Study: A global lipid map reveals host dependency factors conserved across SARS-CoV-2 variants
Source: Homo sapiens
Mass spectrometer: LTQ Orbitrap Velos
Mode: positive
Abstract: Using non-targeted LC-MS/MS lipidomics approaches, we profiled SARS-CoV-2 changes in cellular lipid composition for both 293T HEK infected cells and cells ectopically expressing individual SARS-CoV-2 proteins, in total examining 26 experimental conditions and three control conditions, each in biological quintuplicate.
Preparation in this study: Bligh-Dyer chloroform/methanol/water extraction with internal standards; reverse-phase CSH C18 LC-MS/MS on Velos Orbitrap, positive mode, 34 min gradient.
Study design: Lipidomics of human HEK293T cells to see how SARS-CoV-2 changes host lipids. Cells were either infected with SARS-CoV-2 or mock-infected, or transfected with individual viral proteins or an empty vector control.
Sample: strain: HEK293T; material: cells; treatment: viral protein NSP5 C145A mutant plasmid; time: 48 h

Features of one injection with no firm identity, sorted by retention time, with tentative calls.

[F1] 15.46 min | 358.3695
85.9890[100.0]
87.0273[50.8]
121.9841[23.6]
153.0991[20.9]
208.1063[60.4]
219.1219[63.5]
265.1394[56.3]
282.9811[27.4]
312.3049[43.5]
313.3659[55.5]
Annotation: Ion formula probably C22H48NO2+. Much of the strong signal is not assigned to this ion.

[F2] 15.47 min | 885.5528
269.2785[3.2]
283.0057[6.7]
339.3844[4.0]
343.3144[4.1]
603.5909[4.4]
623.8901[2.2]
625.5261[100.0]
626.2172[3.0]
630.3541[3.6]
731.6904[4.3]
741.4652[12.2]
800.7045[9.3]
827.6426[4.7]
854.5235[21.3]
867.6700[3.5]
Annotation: Ion formula probably C47H82O13P+.

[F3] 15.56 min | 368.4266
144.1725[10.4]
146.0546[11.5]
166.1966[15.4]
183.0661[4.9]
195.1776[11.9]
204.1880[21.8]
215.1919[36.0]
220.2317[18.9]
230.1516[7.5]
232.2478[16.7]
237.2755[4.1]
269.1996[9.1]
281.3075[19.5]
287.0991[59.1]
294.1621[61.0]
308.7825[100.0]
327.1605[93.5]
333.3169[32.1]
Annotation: Ion formula probably C25H54N+. Much of the strong signal is not assigned to this ion.

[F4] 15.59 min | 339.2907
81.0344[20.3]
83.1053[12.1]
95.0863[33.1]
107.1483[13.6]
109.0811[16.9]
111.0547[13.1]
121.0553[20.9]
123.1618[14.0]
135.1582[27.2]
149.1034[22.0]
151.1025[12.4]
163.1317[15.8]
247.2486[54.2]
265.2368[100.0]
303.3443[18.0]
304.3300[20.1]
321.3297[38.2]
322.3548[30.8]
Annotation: Ion formula probably C21H39O3+. Much of the strong signal is not assigned to this ion.

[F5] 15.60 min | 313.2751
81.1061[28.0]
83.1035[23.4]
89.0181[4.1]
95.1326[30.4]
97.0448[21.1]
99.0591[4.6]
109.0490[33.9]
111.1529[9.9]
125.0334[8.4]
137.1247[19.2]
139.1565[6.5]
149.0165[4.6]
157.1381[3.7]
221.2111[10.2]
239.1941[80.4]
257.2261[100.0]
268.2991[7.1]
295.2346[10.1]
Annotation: Ion formula C19H37O3+; adduct and structure open. A better scan would help confirm this. Much of the strong signal is not assigned to this ion.

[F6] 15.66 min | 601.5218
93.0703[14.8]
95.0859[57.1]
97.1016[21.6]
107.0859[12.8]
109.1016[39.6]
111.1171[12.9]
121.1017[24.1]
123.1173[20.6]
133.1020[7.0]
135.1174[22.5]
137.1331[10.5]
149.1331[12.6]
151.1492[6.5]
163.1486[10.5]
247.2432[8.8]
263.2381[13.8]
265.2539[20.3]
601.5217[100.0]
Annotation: C39H69O4+; most likely C39H70O5 as [M+H-H2O]+. No structure assigned. Confidence 0.84.
Annotated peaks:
- 93.0703: C7H9+
- 95.0859: C7H11+
- 97.1016: C7H13+
- 107.0859: C8H11+
- 109.1016: C8H13+
- 111.1171: C8H15+
- 121.1017: C9H13+
- 123.1173: C9H15+
- 133.1020: C10H13+
- 135.1174: C10H15+
- 137.1331: C10H17+
- 149.1331: C11H17+
- 151.1492: C11H19+
- 163.1486: C12H19+
- 247.2432: C18H31+
- 263.2381: C18H31O+
- 265.2539: C18H33O+
- 601.5217: precursor

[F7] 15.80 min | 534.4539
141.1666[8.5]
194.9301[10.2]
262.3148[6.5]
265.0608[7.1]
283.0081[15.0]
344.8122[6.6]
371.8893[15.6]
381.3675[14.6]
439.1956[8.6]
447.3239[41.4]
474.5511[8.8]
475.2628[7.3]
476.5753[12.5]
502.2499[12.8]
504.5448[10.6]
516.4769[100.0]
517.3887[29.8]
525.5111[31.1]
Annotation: Ion formula probably C33H60NO4+. A better scan would help confirm this. Much of the strong signal is not assigned to this ion.

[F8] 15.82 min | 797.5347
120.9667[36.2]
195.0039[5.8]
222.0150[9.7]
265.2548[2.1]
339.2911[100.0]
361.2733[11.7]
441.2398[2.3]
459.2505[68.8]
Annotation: Ion formula probably C42H79NaO10P+.
Annotated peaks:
- 195.0039: C3H9NaO6P+
- 339.2911: C21H39O3+
- 361.2733: C21H38NaO3+
- 459.2505: C21H41NaO7P+

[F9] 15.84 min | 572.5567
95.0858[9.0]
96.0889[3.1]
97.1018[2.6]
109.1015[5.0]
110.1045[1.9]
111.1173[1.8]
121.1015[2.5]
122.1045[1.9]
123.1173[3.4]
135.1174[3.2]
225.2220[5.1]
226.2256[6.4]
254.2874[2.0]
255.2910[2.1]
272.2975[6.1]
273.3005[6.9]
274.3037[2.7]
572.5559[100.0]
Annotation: Fragments with one fitting formula: 135.1174 C10H15+, 123.1173 C9H15+, 121.1015 C9H13+, 111.1173 C8H15+, 109.1015 C8H13+, 97.1018 C7H13+, 95.0858 C7H11+.

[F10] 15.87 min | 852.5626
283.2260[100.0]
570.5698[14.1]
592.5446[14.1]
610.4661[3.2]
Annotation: Ion formula probably C43H83NO13P+. A better scan would help confirm this.

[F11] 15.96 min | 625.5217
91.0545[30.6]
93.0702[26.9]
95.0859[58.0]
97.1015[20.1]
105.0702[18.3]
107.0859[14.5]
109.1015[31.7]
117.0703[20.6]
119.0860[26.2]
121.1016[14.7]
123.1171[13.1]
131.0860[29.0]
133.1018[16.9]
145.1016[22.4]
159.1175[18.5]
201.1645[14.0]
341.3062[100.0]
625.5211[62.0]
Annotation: Ion formula probably C41H69O4+.
Annotated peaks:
- 91.0545: C7H7+
- 93.0702: C7H9+
- 95.0859: C7H11+
- 97.1015: C7H13+
- 105.0702: C8H9+
- 107.0859: C8H11+
- 109.1015: C8H13+
- 117.0703: C9H9+
- 119.0860: C9H11+
- 121.1016: C9H13+
- 123.1171: C9H15+
- 131.0860: C10H11+
- 133.1018: C10H13+
- 145.1016: C11H13+
- 159.1175: C12H15+
- 201.1645: C15H21+
- 341.3062: C21H41O3+
- 625.5211: precursor

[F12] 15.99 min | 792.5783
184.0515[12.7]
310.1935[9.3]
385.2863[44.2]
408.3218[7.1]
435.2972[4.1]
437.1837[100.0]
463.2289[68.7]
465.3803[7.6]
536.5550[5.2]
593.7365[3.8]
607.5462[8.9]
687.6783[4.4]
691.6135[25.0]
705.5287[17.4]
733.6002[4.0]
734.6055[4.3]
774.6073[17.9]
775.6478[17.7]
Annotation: Ion formula probably C42H83NO10P+.

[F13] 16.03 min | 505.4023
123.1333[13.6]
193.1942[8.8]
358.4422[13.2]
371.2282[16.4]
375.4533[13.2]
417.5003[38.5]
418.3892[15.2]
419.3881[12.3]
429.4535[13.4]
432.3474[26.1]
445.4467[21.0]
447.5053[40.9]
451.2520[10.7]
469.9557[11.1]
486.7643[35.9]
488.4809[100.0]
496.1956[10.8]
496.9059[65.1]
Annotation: Ion formula probably C30H53N2O4+. A better scan would help confirm this. Much of the strong signal is not assigned to this ion.

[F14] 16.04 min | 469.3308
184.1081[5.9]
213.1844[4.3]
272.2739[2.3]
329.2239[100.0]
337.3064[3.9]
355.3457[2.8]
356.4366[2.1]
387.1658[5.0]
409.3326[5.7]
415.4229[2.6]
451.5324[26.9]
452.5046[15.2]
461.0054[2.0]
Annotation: Ion formula probably C28H46NaO4+. This ion alone may not settle the call.

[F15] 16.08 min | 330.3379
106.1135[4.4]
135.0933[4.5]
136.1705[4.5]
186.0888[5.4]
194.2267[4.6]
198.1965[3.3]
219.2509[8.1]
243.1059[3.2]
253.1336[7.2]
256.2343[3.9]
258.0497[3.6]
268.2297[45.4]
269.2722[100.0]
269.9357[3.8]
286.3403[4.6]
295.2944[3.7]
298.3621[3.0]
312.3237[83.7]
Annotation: Ion formula probably C20H44NO2+. A better scan would help confirm this.

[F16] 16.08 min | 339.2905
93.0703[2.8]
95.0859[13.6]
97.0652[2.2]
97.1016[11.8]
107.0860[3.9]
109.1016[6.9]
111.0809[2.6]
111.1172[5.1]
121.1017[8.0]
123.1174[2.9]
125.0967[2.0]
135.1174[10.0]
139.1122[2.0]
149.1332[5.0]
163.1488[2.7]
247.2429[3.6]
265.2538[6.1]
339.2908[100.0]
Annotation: C21H39O3+; most likely C21H40O4 as [M+H-H2O]+. No structure assigned. Confidence 0.84.
Annotated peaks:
- 93.0703: C7H9+
- 95.0859: C7H11+
- 97.0652: C6H9O+
- 97.1016: C7H13+
- 107.0860: C8H11+
- 109.1016: C8H13+
- 111.0809: C7H11O+
- 111.1172: C8H15+
- 121.1017: C9H13+
- 123.1174: C9H15+
- 125.0967: C8H13O+
- 135.1174: C10H15+
- 139.1122: C9H15O+
- 149.1332: C11H17+
- 163.1488: C12H19+
- 247.2429: C18H31+ (C3H8O3 lost)
- 265.2538: C18H33O+ (C3H6O2 lost)
- 339.2908: precursor

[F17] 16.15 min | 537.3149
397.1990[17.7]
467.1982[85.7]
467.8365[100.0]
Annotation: Ion formula probably C33H46O4P+. A better scan would help confirm this. Much of the strong signal is not assigned to this ion.

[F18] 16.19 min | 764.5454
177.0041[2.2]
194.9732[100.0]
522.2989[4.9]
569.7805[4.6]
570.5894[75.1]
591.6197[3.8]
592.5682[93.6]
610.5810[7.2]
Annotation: Ion formula probably C40H79NO10P+. A better scan would help confirm this. Confidence 0.69.
Annotated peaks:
- 592.5682: C38H74NO3+
- 610.5810: C38H76NO4+

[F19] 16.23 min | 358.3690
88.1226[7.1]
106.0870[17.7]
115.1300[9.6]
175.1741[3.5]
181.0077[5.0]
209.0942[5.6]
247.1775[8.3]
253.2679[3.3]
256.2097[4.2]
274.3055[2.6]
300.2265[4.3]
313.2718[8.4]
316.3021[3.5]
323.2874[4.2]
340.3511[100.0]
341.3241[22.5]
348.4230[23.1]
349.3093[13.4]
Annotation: Ion formula probably C22H48NO2+. A better scan would help confirm this.

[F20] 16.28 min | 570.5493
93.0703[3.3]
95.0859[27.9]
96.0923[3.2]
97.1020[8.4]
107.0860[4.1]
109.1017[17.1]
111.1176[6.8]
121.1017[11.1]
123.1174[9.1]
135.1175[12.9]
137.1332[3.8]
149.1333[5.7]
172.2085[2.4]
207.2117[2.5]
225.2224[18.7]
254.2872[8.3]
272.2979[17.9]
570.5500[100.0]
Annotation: Fragments with one fitting formula: 149.1333 C11H17+, 137.1332 C10H17+, 135.1175 C10H15+, 123.1174 C9H15+, 121.1017 C9H13+, 111.1176 C8H15+, 109.1017 C8H13+, 107.0860 C8H11+, 97.1020 C7H13+, 95.0859 C7H11+, 93.0703 C7H9+.

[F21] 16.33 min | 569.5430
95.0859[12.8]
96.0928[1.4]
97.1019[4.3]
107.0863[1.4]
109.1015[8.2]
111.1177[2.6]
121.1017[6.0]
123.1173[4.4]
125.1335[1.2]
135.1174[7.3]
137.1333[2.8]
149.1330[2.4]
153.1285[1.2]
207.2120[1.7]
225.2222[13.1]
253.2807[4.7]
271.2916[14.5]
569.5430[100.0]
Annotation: Fragments with one fitting formula: 153.1285 C10H17O+, 149.1330 C11H17+, 137.1333 C10H17+, 135.1174 C10H15+, 125.1335 C9H17+, 123.1173 C9H15+, 121.1017 C9H13+, 111.1177 C8H15+, 109.1015 C8H13+, 107.0863 C8H11+, 97.1019 C7H13+, 95.0859 C7H11+.

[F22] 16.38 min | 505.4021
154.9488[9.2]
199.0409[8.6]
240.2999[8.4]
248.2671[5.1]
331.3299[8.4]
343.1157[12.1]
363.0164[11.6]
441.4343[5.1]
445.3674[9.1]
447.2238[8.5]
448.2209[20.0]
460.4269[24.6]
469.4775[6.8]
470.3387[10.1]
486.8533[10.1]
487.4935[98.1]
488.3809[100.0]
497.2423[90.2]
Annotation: Ion formula probably C30H53N2O4+. Much of the strong signal is not assigned to this ion.

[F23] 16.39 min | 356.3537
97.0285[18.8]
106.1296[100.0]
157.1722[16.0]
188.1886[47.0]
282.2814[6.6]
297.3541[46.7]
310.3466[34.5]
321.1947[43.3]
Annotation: Ion formula C22H46NO2+; adduct and structure open.

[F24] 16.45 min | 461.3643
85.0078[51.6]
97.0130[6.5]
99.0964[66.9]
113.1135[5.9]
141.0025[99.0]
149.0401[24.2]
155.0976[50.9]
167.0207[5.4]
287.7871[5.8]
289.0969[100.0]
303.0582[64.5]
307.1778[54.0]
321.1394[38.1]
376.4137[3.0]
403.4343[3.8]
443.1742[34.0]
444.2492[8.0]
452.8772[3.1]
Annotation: Ion formula C29H49O4+; adduct and structure open. A better scan would help confirm this. Much of the strong signal is not assigned to this ion.

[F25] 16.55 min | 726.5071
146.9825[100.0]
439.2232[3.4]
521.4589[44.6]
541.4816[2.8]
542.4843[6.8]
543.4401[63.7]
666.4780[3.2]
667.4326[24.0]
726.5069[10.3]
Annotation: C38H74NNaO8P+; most likely C38H74NO8P as [M+Na]+. No structure assigned. Class: Glycerophospholipids. Confidence 0.87.
Annotated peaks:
- 146.9825: C2H5NaO4P+
- 521.4589: C33H61O4+
- 543.4401: C33H60NaO4+
- 667.4326: C35H65NaO8P+ (C3H9N lost)
- 726.5069: precursor
